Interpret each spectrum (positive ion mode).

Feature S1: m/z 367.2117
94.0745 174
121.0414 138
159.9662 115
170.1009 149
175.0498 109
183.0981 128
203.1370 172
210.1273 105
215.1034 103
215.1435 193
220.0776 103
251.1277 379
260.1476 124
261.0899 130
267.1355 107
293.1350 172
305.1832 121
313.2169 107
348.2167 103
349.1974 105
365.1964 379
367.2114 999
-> Tentative composition C18H32NaO6+. A better scan would help confirm this. tR 204 s.

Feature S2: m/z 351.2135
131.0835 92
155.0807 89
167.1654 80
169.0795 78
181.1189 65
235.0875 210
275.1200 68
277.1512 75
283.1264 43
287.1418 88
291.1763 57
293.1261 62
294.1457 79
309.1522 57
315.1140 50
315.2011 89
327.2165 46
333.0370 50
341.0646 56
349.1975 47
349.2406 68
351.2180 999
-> Tentative composition C20H31O5+. A better scan would help confirm this. tR 205 s.

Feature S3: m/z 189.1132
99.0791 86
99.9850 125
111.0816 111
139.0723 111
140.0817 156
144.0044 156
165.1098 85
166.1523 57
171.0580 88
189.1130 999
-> Tentative composition C9H17O4+. A better scan would help confirm this. tR 205 s.

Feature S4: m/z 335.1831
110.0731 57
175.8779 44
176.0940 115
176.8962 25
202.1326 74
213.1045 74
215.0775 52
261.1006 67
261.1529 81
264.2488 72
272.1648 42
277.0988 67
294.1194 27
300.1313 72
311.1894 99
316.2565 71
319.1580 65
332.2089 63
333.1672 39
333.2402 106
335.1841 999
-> Tentative composition C19H27O5+. A better scan would help confirm this. tR 206 s.

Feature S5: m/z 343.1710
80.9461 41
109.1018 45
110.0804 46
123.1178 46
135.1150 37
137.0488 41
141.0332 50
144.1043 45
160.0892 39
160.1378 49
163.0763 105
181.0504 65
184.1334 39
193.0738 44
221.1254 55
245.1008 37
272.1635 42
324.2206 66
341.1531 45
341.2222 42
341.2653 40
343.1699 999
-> Small ions: 123.1178 C9H15+, 109.1018 C8H13+. tR 210 s.

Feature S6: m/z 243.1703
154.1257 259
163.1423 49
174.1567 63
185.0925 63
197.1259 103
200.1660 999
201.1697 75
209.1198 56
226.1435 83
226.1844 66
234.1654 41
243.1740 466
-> Tentative composition C12H23N2O3+. A better scan would help confirm this. tR 214 s.

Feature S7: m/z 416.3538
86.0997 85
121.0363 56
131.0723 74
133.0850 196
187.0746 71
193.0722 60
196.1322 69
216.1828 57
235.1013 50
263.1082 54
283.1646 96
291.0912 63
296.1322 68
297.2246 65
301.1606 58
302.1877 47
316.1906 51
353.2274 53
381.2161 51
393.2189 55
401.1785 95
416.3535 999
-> Tentative composition C27H46NO2+. A better scan would help confirm this. tR 217 s.

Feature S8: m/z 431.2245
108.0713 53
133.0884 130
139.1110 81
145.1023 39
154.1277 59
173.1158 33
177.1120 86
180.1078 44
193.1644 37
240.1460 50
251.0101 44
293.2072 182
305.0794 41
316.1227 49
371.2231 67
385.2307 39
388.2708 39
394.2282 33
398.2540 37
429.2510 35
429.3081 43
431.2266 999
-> Tentative composition C19H36NaO9+. This ion alone may not settle the call. tR 218 s.

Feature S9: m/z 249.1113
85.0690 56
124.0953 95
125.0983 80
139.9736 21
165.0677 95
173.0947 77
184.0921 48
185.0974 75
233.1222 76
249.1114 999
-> Tentative composition C12H18NaO4+. A better scan would help confirm this. tR 220 s.

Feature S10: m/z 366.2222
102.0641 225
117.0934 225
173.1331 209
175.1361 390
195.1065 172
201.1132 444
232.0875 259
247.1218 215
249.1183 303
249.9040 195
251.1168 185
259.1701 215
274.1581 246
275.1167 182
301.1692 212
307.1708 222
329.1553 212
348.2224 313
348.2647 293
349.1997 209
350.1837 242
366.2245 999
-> Small ions: 173.1331 C13H17+. tR 221 s.

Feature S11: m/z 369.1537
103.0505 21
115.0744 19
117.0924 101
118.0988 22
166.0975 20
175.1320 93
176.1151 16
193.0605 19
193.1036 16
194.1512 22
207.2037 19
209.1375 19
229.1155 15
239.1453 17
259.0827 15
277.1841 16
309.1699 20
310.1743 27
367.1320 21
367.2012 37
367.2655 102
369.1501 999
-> Tentative composition C16H26NaO8+. This ion alone may not settle the call. tR 222 s.

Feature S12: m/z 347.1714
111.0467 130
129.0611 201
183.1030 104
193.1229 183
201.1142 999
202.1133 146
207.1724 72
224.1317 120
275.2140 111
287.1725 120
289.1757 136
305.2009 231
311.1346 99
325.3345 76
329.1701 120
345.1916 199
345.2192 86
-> Tentative composition C16H27O8+. A better scan would help confirm this. Much of the strong signal is not assigned to this ion. tR 223 s.

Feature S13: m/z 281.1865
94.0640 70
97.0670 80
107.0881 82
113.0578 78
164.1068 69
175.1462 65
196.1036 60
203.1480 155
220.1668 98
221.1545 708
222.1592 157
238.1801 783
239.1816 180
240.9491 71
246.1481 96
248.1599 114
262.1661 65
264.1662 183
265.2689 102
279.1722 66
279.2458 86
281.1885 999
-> Candidate ion formulas, none certain: C15H25N2O3+ (score 0.13, explains 38%). Precursor loses H2O + NH3 to 246.1481, HNCO to 238.1801. tR 224 s.

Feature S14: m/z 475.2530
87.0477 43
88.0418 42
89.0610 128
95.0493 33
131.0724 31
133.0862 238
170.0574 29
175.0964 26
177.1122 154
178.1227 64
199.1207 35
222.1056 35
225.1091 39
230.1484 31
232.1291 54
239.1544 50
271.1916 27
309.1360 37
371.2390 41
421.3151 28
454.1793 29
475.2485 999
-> Tentative composition C21H40NaO10+. This ion alone may not settle the call. (p = 0.68). tR 224 s.
Peak assignments: 95.0493: C6H7O+; 133.0862: C6H13O3+; 175.0964: C8H15O4+; 177.1122: C8H17O4+; 225.1091: C10H18NaO4+; 271.1916: C15H27O4+; 371.2390: C18H36NaO6+; 475.2485: C21H40NaO10+ precursor

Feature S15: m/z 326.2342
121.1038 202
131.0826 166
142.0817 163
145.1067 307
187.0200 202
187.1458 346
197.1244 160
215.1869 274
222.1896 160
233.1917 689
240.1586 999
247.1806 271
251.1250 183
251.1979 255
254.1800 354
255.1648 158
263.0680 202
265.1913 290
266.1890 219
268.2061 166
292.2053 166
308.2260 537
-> Tentative composition C18H32NO4+. A better scan would help confirm this. Much of the strong signal is not assigned to this ion. tR 225 s.

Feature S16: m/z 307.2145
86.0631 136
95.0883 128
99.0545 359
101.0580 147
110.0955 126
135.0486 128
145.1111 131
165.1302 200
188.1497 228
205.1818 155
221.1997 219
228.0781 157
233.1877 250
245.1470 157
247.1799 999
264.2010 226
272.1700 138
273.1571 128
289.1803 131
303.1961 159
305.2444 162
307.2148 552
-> Tentative composition C21H27N2+. This ion alone may not settle the call. Much of the strong signal is not assigned to this ion. tR 225 s.

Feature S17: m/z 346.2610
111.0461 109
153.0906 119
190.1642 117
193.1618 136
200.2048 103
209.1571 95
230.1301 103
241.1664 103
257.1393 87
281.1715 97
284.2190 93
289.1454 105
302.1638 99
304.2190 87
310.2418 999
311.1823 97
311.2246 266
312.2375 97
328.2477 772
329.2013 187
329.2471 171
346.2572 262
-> The ion is C18H36NO5+. A better scan would help confirm this. tR 229 s.

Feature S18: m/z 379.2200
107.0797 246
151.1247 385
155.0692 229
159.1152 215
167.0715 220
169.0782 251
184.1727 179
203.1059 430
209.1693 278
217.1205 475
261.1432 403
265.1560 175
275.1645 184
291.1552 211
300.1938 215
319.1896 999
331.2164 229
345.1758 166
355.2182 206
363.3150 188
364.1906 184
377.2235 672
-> Precursor loses CH4S to 331.2164. tR 229 s.

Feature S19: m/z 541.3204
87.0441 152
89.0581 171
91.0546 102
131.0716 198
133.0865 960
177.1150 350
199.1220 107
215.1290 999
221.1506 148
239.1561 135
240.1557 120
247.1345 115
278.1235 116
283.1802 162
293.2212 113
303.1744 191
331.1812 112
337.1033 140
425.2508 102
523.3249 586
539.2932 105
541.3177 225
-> Tentative composition C25H49O12+. A better scan would help confirm this. tR 230 s.

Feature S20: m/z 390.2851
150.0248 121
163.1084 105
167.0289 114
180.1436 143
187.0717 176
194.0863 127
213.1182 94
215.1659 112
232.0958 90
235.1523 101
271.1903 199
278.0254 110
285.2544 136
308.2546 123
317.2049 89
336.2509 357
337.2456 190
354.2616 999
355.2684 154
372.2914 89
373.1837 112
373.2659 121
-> Tentative composition C20H40NO6+. (p = 0.57). tR 231 s.
Candidates for C20H39NO6 [M+H]+, with the chance of each: 0.18 sphingofungin B, CCCCCCC(O)CCCCCCC=CC(O)C(O)C(O)C(N)C(=O)O; 0.82 not listed
Peak assignments: 235.1523: C11H23O5+; 271.1903: C15H27O4+; 336.2509: C20H34NO3+ (loss of 3 H2O); 354.2616: C20H36NO4+ (loss of 2 H2O)

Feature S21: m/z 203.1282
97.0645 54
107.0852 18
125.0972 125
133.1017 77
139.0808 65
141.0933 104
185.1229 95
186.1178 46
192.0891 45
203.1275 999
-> The ion is C10H19O4+. A better scan would help confirm this. tR 233 s.

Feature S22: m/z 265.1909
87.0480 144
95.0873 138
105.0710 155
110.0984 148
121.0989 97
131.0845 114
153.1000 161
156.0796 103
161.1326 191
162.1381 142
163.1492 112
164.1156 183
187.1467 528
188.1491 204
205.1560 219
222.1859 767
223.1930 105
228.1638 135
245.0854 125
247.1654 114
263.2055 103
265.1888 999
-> Tentative composition C15H25N2O2+. tR 234 s.

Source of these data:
Organism or sample type: Homo sapiens
MS platform: maXis
Preparation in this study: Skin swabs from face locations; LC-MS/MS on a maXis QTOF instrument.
This injection: material: facial skin swab; treatment: Colgate facial cleanser; time: day 14, 4 hours after use
Dataset: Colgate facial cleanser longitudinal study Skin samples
